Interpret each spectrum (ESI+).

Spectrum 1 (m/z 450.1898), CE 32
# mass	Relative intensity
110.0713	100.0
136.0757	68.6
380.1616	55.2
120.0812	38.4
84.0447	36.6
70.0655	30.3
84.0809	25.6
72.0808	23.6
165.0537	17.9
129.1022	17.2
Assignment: By mass alone: 136.0757 C8H10NO+, 129.1022 C6H13N2O+, 120.0812 C8H10N+, 110.0713 C5H8N3+, 84.0809 C5H10N+, 84.0447 C4H6NO+, 72.0808 C4H10N+, 70.0655 C4H8N+. Commonly read as 136.0757 (tyrosine immonium), 120.0812 (phenylalanine immonium), 110.0713 (histidine immonium), though other structures fit. Formula candidates: C18H32N3O8S+, score 0.11. The spectrum may be mixed. It comes off at 5.4 min.

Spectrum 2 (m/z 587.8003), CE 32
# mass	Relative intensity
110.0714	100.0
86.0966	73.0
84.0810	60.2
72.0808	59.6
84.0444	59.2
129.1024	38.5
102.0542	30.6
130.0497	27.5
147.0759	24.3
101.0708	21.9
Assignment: By mass alone: 130.0497 C5H8NO3+, 129.1024 C6H13N2O+, 110.0714 C5H8N3+, 101.0708 C4H9N2O+, 86.0966 C5H12N+, 84.0810 C5H10N+, 84.0444 C4H6NO+, 72.0808 C4H10N+. Commonly read as 110.0714 (histidine immonium), 86.0966 (leucine or isoleucine immonium), 84.0810 (lysine or pipecolate immonium), though other structures fit. It comes off at 5.4 min.

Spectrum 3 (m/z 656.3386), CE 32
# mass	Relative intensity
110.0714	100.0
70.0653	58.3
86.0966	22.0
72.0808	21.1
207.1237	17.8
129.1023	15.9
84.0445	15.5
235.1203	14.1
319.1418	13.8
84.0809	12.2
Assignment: By mass alone: 129.1023 C6H13N2O+, 110.0714 C5H8N3+, 86.0966 C5H12N+, 84.0809 C5H10N+, 84.0445 C4H6NO+, 72.0808 C4H10N+, 70.0653 C4H8N+. Commonly read as 110.0714 (histidine immonium), 86.0966 (leucine or isoleucine immonium), 84.0445 (glutamate or glutamine fragment), though other structures fit. The spectrum may be mixed. It comes off at 5.4 min.

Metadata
Organism or sample type: Homo sapiens
MS platform: Thermo Q Exactive HF-X Orbitrap
Preparation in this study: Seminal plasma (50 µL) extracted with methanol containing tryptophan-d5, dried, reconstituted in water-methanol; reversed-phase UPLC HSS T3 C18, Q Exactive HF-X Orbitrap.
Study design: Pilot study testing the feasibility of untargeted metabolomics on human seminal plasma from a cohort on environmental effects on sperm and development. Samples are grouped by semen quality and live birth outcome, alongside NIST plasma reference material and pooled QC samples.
Sample: clinical group: normal semen quality; material: seminal plasma; birth outcome: Not-live birth; chromatography: Reversed phase; Acquity UPLC HSS T3 C18 (100 x 2.1mm, 1.8um)
Project: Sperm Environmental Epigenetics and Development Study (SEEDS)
